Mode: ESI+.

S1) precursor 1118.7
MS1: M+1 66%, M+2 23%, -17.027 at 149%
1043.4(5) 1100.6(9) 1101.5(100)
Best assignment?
Ion formula probably C60H96N9O11+. Another ion of the same compound would help confirm this. Retention 1405 s. CE 35.

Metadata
Acquired on: LTQ-FT (Thermo Fisher Scientific)
This injection: blank injection
Project: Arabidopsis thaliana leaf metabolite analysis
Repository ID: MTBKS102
